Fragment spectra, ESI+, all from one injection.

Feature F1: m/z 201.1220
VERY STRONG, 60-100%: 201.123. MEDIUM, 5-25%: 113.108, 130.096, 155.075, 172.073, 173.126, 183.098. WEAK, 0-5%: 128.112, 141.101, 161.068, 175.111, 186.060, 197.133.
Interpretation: Ion formula probably C9H17N2O3+. This scan alone may not settle the call. Observed at 84 s.

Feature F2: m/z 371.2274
VERY STRONG, 60-100%: 371.227 [C17H31N4O5+ (precursor)]. MEDIUM, 5-25%: 130.085 [C6H12NO2+], 147.112 [C6H15N2O2+], 197.127 [C10H17N2O2+ (C7H14N2O3 lost)]. WEAK, 0-5%: 84.078, 86.097 [C5H12N+], 112.076 [C6H10NO+], 127.089, 129.101 [C6H13N2O+], 130.106, 131.090, 141.098, 148.107 [C5H14N3O2+], 155.080 [C7H11N2O2+], 173.082, 187.104, 187.135, 192.032, 198.130, 225.123 [C11H17N2O3+ (C6H14N2O2 lost)], 230.131, 240.174, 253.167 [C12H21N4O2+ (C5H10O3 lost)], 260.191, 268.161, 270.178 [C13H24N3O3+ (C4H7NO2 lost)], 353.230, 354.198 [C17H28N3O5+ (NH3 lost)].
Interpretation: Ion formula probably C17H31N4O5+. This scan alone may not settle the call. Observed at 59 s.

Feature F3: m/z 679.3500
VERY STRONG, 60-100%: 679.352 [C29H47N10O9+ (precursor)]. STRONG, 25-60%: 244.128. MEDIUM, 5-25%: 229.113, 235.082, 245.126, 249.098, 266.124, 267.130, 305.115, 305.140, 322.107, 323.146, 408.238, 428.235, 436.226, 437.228, 444.250, 582.330. WEAK, 0-5%: 110.072 [C5H8N3+], 226.118, 271.168, 324.153, 333.129, 373.188, 435.165, 448.195, 677.230, 677.326.
Interpretation: Ion formula probably C29H47N10O9+. Observed at 86 s.
Ranked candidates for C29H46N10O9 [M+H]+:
- CC(C)CC(NC(=O)CNC(=O)C(CCC(N)=O)NC(=O)C(N)Cc1cnc[nH]1)C(=O)N1CCCC1C(=O)NC(CCC(N)=O)C(=O)O 0.43
- something else 0.57

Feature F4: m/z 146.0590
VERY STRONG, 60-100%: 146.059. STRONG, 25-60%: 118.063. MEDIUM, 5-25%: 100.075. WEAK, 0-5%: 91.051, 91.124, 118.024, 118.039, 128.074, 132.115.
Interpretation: The ion is C9H8NO+. Observed at 62 s.

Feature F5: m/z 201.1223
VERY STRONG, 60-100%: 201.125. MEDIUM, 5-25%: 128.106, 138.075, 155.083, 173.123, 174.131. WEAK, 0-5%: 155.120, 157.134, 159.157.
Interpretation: The ion is C9H17N2O3+. This scan alone may not settle the call. Observed at 83 s.

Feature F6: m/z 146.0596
VERY STRONG, 60-100%: 146.059 [C9H8NO+ (precursor)]. STRONG, 25-60%: 118.064 [C8H8N+ (CO lost)]. MEDIUM, 5-25%: 86.096. WEAK, 0-5%: 91.054 [C7H7+ (C2HNO lost)], 92.059, 102.051, 117.061, 118.037, 119.064, 119.885, 128.069, 130.084.
Interpretation: The ion is C9H8NO+. This scan alone may not settle the call. Observed at 61 s.

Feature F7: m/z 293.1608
VERY STRONG, 60-100%: 293.159. STRONG, 25-60%: 219.160 [C12H19N4+ (C2H2O3 lost)]. MEDIUM, 5-25%: 139.121 [C8H15N2+ (C6H6N2O3 lost)], 215.137 [C10H19N2O3+ (C4H2N2 lost)], 219.133, 221.174 [C12H21N4+ (C2O3 lost)], 247.156 [C13H19N4O+ (CH2O2 lost)], 248.157, 275.148 [C14H19N4O2+ (H2O lost)]. WEAK, 0-5%: 84.079 [C5H10N+], 95.060 [C5H7N2+ (C9H14N2O3 lost)], 101.106 [C5H13N2+ (C9H8N2O3 lost)], 118.086 [C5H12NO2+ (C9H9N3O lost)], 136.083, 137.100, 158.061 [C10H8NO+ (C4H13N3O2 lost)], 163.093, 163.125, 182.078, 201.100, 220.161, 222.173, 231.165, 240.103, 265.160, 266.171, 273.130, 291.153.
Interpretation: Ion formula probably C14H21N4O3+. Observed at 74 s.

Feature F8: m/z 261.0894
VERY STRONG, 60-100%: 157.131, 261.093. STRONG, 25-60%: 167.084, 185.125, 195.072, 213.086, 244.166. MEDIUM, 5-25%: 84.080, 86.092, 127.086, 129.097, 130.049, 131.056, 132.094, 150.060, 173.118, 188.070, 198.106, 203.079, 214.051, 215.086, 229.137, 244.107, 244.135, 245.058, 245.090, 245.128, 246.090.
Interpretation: Ion formula probably C10H17N2O4S+. This scan alone may not settle the call. Observed at 86 s.

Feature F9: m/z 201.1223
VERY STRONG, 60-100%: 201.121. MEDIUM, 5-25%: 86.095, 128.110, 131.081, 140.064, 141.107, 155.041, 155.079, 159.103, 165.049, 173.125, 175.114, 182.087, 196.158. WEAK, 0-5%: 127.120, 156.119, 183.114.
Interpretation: The ion is C9H17N2O3+. This scan alone may not settle the call. Observed at 86 s.

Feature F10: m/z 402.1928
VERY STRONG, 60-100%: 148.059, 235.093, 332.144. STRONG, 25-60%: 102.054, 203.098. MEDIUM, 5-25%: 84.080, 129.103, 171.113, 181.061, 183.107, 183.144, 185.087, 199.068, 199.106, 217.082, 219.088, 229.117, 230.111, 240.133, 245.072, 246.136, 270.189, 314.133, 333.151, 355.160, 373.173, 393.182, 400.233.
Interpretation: Low-mass fragments fit 102.054 C4H8NO2+, 84.080 C5H10N+. Observed at 81 s.

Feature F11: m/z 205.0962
VERY STRONG, 60-100%: 188.070 [C11H10NO2+ (NH3 lost)]. MEDIUM, 5-25%: 146.058 [C9H8NO+ (C2H5NO lost)], 189.072, 205.096 [C11H13N2O2+ (precursor)]. WEAK, 0-5%: 118.054, 120.080, 144.087, 145.085, 147.065, 155.080, 156.088, 159.087, 160.091, 170.058, 187.969, 188.122.
Interpretation: Likely Tryptophan, NC(Cc1c[nH]c2ccccc12)C(=O)O (C11H12N2O2, [M+H]+). Likely class: Indoles and derivatives. Observed at 87 s.
Ranked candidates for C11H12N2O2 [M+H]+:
- Tryptophan, NC(Cc1c[nH]c2ccccc12)C(=O)O 0.82
- something else 0.18

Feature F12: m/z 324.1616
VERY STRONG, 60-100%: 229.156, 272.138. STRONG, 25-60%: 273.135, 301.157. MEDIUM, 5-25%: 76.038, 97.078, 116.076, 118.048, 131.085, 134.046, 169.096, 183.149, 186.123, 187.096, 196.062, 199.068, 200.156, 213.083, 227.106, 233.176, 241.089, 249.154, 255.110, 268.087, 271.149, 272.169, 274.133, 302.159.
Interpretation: Low-mass fragments fit 118.048 C4H8NO3+, 97.078 C5H9N2+, 76.038 C2H6NO2+. Observed at 86 s.

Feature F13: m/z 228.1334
VERY STRONG, 60-100%: 211.107 [C10H15N2O3+ (NH3 lost)]. STRONG, 25-60%: 228.132 [C10H18N3O3+ (precursor)]. MEDIUM, 5-25%: 116.070 [C5H10NO2+ (C5H8N2O lost)], 118.088 [C5H12NO2+ (C5H6N2O lost)], 141.100, 169.097 [C8H13N2O2+ (C2H5NO lost)], 183.111 [C9H15N2O2+ (CH3NO lost)], 209.093, 212.112. WEAK, 0-5%: 84.081, 86.095, 101.107, 110.071 [C5H8N3+ (C5H10O3 lost)], 111.070, 114.109, 126.056, 128.050, 140.061, 142.104, 170.100, 173.129, 181.074, 181.097 [C9H13N2O2+ (CH5NO lost)], 183.073, 205.117, 213.107, 224.144, 225.086.
Interpretation: Likely formula C10H17N3O3 ([M+H]+, ion C10H18N3O3+). Observed at 55 s.
Ranked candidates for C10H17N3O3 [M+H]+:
- Cordycedipeptide A, CCC(C)C1NC(=O)C(CC(N)=O)NC1=O 0.34
- CC(C)CC1NC(=O)C(CC(N)=O)NC1=O 0.12
- something else 0.54

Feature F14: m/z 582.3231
VERY STRONG, 60-100%: 582.322 [C26H44N7O8+ (precursor)]. MEDIUM, 5-25%: 129.103 [C6H13N2O+], 215.138 [C10H19N2O3+], 240.136, 376.172. WEAK, 0-5%: 132.105, 188.067, 199.068, 205.099 [C16H13+], 212.099, 216.140, 239.153 [C16H19N2+], 240.096, 241.138, 244.122 [C5H18N5O6+], 247.130, 254.146 [C7H20N5O5+], 343.225, 351.172 [C14H27N2O8+], 359.149 [C20H23O6+], 368.193 [C16H26N5O5+], 377.180, 465.152, 465.248, 483.251 [C21H35N6O7+ (C5H9NO lost)], 484.238 [C21H34N5O8+ (C5H10N2 lost)], 564.321, 565.294 [C26H41N6O8+ (NH3 lost)].
Interpretation: Likely formula C26H43N7O8 ([M+H]+, ion C26H44N7O8+). Observed at 72 s.
Ranked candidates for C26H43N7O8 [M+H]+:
- CC(C)C(NC(=O)C1CCCN1C(=O)C(CCCCN)NC(=O)C(CCC(N)=O)NC(=O)C1CCC(=O)N1)C(=O)O (in silico) 0.15
- something else 0.85

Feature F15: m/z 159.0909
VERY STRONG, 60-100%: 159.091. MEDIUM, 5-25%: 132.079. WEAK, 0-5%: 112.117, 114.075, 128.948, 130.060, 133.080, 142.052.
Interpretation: Likely formula C10H10N2 ([M+H]+, ion C10H11N2+). Observed at 68 s.

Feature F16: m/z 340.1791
VERY STRONG, 60-100%: 244.129. STRONG, 25-60%: 266.125. MEDIUM, 5-25%: 110.070 [C5H8N3+], 129.106, 130.036, 130.057, 147.028, 147.076, 172.073, 187.073, 188.058, 205.094, 221.104 [C10H13N4O2+ (C8H9N lost)], 226.114, 227.097, 236.143, 243.106, 244.167 [C16H22NO+ (C2N4O lost)], 245.132, 248.115, 249.096, 267.123 [C15H15N4O+ (C3H7NO lost)], 287.121, 288.115, 305.138 [C18H17N4O+ (H2O + NH3 lost)], 323.118, 323.149 [C18H19N4O2+ (NH3 lost)], 324.152.
Interpretation: [M+H]+ of C18H21N5O2; a weak lead is Alogliptin, Cn1c(=O)cc(N2CCCC(N)C2)n(Cc2ccccc2C#N)c1=O or something close to it. This scan alone may not settle the call. Observed at 72 s.
Ranked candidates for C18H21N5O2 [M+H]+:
- Alogliptin, Cn1c(=O)cc(N2CCCC(N)C2)n(Cc2ccccc2C#N)c1=O 0.36
- something else 0.64

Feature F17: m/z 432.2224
VERY STRONG, 60-100%: 188.070 [C11H10NO2+], 205.096 [C11H13N2O2+]. MEDIUM, 5-25%: 189.072, 206.099. WEAK, 0-5%: 146.060, 159.091, 170.057, 190.073, 207.101, 211.107, 217.114, 228.132, 229.114, 244.125, 246.128, 430.244.
Interpretation: [M+H]+ of C21H29N5O5; a weak lead is CC(C)CC(NC(=O)C(N)CC(N)=O)C(=O)NC(Cc1c[nH]c2ccccc12)C(=O)O or something close to it. Likely class: Polypeptides. Observed at 57 s.
Ranked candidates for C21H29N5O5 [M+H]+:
- CC(C)CC(NC(=O)C(N)CC(N)=O)C(=O)NC(Cc1c[nH]c2ccccc12)C(=O)O 0.23
- CCC(C)C(NC(=O)C(N)CC(N)=O)C(=O)NC(Cc1c[nH]c2ccccc12)C(=O)O 0.07
- something else 0.70

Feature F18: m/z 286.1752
VERY STRONG, 60-100%: 286.176 [C13H24N3O4+ (precursor)]. STRONG, 25-60%: 127.086 [C6H11N2O+ (C7H13NO3 lost)], 155.081 [C7H11N2O2+ (C6H13NO2 lost)], 229.153 [C11H21N2O3+ (C2H3NO lost)]. MEDIUM, 5-25%: 86.095 [C5H12N+], 156.083, 240.170 [C12H22N3O2+ (CH2O2 lost)]. WEAK, 0-5%: 106.052, 110.064, 112.039 [C5H6NO2+ (C8H18N2O2 lost)], 116.058, 132.101 [C6H14NO2+ (C7H10N2O2 lost)], 155.000, 157.089, 171.104, 223.144 [C12H19N2O2+ (CH5NO2 lost)], 230.131, 230.158, 235.106, 241.152 [C12H21N2O3+ (CH3NO lost)], 254.157, 257.135, 266.115, 266.134, 268.162, 269.099, 269.144, 284.149.
Interpretation: Likely formula C13H23N3O4 ([M+H]+, ion C13H24N3O4+). Likely class: Carboxylic acids and derivatives. Observed at 73 s.
Ranked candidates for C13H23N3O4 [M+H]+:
- Gly-Pro-Leu, CC(C)CC(NC(=O)C1CCCN1C(=O)CN)C(=O)O 0.21
- Gly-Pro-Ile, CCC(C)C(NC(=O)C1CCCN1C(=O)CN)C(=O)O 0.12
- something else 0.67

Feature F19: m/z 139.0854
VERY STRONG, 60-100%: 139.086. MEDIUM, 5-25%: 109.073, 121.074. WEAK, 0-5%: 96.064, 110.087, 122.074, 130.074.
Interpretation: The ion is C7H11N2O+. This scan alone may not settle the call. Observed at 66 s.

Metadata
Organism: Staphylococcus epidermidis
Mass spectrometer: maXis
Material: bacterial culture supernatant extract
Setting: healthy human skin isolate
Extract: methanol
Medium: Tryptic Soy Broth
Title: Staphylococcus healthy skin isolates
